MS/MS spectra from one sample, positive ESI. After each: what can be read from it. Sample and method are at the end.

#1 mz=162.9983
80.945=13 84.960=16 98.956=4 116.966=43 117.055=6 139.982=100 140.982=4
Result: Likely inorganic or metal-containing ion. A better scan would help confirm this. RT 1.0 min.

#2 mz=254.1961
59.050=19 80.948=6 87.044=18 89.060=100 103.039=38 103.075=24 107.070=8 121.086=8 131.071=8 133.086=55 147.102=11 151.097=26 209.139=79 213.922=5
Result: C11H28NO5+; most likely C11H24O5 as [M+NH4]+. No structure assigned. RT 1.0 min.
Possible structures for C11H24O5 [M+NH4]+ (probability): 2-[2-[2-(1-ethoxypropan-2-yloxy)ethoxy]ethoxy]ethanol, CCOCC(C)OCCOCCOCCO (0.15) | CCOC(C)COCCOCCOCCO (in silico) (0.07) | other (0.78)
Fragment ions: 209.139: C9H21O5+ (C2H7N lost) | 151.097: C6H15O4+ | 133.086: C6H13O3+ | 131.071: C6H11O3+ | 121.086: C5H13O3+ | 107.070: C4H11O3+ | 103.075: C5H11O2+ | 103.039: C4H7O3+ | 89.060: C4H9O2+ | 87.044: C4H7O2+ | 59.050: C3H7O+

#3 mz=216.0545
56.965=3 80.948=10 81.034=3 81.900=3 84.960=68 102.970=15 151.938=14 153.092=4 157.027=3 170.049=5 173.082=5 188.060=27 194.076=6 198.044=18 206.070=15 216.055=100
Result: Reads as calcium adduct ion (CaC7H14NO4+). RT 1.1 min.

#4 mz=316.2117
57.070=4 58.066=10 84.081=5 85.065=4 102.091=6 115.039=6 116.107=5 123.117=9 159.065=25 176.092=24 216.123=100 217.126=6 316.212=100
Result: Tentatively COC(=O)CCC(=O)OCCN1C(C)(C)CC(O)CC1(C)C (C16H29NO5, [M+H]+). RT 1.1 min.
Possible structures for C16H29NO5 [M+H]+ (probability): COC(=O)CCC(=O)OCCN1C(C)(C)CC(O)CC1(C)C (0.65) | C=C(CC(=O)OC)OOCCN1C(C)(C)CC(O)CC1(C)C (0.06) | COC(=O)CCC(=O)OCCN1C(C)(C)CCC(O)C1(C)C (0.03) | other (0.26)
Fragment ions: 316.212: C16H30NO5+ (precursor) | 216.123: C10H18NO4+ | 176.092: C7H14NO4+ | 159.065: C7H11O4+ | 123.117: C9H15+ | 116.107: C6H14NO+ | 115.039: C5H7O3+ | 102.091: C5H12NO+ | 85.065: C5H9O+ | 84.081: C5H10N+ | 58.066: C3H8N+ | 57.070: C4H9+

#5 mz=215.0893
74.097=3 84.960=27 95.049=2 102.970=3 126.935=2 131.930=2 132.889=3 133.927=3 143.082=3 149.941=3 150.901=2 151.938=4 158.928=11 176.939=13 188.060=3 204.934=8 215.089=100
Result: Likely inorganic or metal-containing ion. RT 1.1 min.

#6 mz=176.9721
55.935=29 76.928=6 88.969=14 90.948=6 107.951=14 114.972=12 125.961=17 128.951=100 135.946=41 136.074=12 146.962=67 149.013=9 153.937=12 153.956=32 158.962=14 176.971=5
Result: Likely inorganic or metal-containing ion. RT 1.1 min.

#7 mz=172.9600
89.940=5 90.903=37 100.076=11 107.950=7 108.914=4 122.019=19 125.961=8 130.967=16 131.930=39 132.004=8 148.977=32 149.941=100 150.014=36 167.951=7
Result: Likely inorganic or metal-containing ion. RT 1.1 min.

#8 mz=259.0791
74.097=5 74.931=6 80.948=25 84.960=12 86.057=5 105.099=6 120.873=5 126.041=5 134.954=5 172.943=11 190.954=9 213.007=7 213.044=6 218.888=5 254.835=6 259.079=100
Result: Ion formula probably C9H16NaO7+. This ion alone may not settle the call. RT 1.2 min.

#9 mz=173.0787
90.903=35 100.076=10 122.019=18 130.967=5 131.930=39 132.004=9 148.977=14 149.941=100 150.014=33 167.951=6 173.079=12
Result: Ion formula probably C6H14NaO4+. A better scan would help confirm this. Much of the strong signal is not assigned to this ion. RT 1.2 min.

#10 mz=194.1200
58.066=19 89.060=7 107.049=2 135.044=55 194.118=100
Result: C11H16NO2+; most likely C11H15NO2 as [M+H]+. No structure assigned. RT 1.2 min.
Possible structures for C11H15NO2 [M+H]+ (probability): Butyl 4-aminobenzoate, CCCCOC(=O)c1ccc(N)cc1 (0.20) | pentyl pyridine-4-carboxylate, CCCCCOC(=O)c1ccncc1 (0.04) | other (0.76)
Fragment ions: 194.118: C11H16NO2+ (precursor) | 135.044: C8H7O2+ (C3H9N lost) | 107.049: C7H7O+ (C4H9NO lost) | 58.066: C3H8N+

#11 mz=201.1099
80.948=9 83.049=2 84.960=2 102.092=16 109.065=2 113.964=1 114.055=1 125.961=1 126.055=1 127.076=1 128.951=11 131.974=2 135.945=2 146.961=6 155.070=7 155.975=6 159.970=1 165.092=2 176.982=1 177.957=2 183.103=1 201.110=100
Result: Ion formula probably C6H13N6O2+. This ion alone may not settle the call. RT 1.2 min.

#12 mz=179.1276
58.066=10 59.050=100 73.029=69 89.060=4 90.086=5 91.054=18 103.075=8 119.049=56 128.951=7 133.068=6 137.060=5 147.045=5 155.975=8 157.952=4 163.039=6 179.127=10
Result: C8H19O4+; most likely C8H18O4 as [M+H]+. No structure assigned. A better scan would help confirm this. RT 1.2 min.
Possible structures for C8H18O4 [M+H]+ (probability): 2-[2-(2-hydroxyethoxy)ethoxy]butan-1-ol, CCC(CO)OCCOCCO (0.06) | 1-[2-(2-hydroxyethoxy)ethoxy]butan-1-ol, CCCC(O)OCCOCCO (0.05) | 4-[2-(2-hydroxyethoxy)ethoxy]butan-2-ol, CC(O)CCOCCOCCO (0.03) | other (0.86)
Fragment ions: 179.127: C8H19O4+ (precursor) | 103.075: C5H11O2+ (C3H8O2 lost) | 91.054: C7H7+ (CH12O4 lost) | 89.060: C4H9O2+ (C4H10O2 lost) | 73.029: C3H5O2+ | 59.050: C3H7O+

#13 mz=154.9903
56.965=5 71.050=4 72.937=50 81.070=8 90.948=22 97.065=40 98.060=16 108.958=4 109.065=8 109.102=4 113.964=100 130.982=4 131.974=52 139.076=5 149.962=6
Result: Reads as iron adduct ion (FeC4H7N2O+). RT 1.3 min.

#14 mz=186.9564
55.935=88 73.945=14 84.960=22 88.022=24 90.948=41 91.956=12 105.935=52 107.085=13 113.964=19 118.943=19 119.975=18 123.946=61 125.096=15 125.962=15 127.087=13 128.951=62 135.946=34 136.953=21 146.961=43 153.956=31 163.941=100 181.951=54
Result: Likely inorganic or metal-containing ion. RT 1.3 min.

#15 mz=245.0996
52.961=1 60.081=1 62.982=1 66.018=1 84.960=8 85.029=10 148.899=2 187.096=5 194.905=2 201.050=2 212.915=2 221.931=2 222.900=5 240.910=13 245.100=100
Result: Likely inorganic or metal-containing ion. A better scan would help confirm this. RT 1.3 min.

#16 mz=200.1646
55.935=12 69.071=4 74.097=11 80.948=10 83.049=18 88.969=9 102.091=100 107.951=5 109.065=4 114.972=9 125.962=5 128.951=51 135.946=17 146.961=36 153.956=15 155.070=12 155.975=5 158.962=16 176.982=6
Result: The ion is C11H22NO2+. Much of the strong signal is not assigned to this ion. RT 1.3 min.

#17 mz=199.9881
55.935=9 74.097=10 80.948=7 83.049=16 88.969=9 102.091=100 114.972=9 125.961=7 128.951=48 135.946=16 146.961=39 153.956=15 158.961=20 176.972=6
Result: Likely inorganic or metal-containing ion. RT 1.3 min.

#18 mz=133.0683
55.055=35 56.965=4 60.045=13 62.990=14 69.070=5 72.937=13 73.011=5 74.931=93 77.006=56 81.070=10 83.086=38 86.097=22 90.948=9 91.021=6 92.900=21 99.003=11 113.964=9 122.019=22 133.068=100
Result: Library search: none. No confident formula. Mass differences fit C4H8 to 77.006. Low-mass fragments fit 83.086 C6H11+, 69.070 C5H9+, 55.055 C4H7+. RT 1.3 min.

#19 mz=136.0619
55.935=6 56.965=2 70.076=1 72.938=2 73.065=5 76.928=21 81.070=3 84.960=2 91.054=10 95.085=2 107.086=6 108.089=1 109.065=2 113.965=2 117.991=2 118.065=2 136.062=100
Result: Ion formula probably C5H6N5+. A better scan would help confirm this. RT 1.3 min.

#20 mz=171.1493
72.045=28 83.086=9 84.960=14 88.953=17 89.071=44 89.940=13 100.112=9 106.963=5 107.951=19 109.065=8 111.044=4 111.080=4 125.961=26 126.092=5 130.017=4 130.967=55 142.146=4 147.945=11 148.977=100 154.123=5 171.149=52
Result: Ion formula probably C9H19N2O+. Much of the strong signal is not assigned to this ion. RT 1.4 min.

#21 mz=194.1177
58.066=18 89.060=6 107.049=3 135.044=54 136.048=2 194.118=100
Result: C11H16NO2+; most likely C11H16NO2 as [M]+. No structure assigned. RT 1.4 min.
Possible structures for C11H16NO2 [M]+ (probability): (4-carboxyphenyl)methyl-trimethylazanium, C[N+](C)(C)Cc1ccc(C(=O)O)cc1 (0.57) | (3-carboxyphenyl)methyl-trimethylazanium, C[N+](C)(C)Cc1cccc(C(=O)O)c1 (0.06) | other (0.37)
Fragment ions: 194.118: C11H16NO2+ (precursor) | 135.044: C8H7O2+ (C3H9N lost) | 107.049: C7H7O+ (C4H9NO lost) | 58.066: C3H8N+

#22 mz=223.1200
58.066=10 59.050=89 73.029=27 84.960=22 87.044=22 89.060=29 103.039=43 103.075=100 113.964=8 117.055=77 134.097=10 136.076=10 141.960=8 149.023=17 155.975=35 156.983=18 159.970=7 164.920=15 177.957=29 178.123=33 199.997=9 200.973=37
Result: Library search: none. No confident formula. Low-mass fragments fit 136.076 C8H10NO+, 134.097 C9H12N+, 89.060 C4H9O2+, 87.044 C4H7O2+, 73.029 C3H5O2+, 59.050 C3H7O+, 58.066 C3H8N+. RT 1.4 min.

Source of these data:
Source given for the study: environmental samples
Instrument: Q Exactive
Study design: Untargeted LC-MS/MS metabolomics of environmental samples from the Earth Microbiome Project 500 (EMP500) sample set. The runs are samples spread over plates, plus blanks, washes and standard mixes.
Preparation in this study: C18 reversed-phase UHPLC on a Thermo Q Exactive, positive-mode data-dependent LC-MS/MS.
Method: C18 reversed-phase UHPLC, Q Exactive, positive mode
Study: EMP 500 Metabolomics
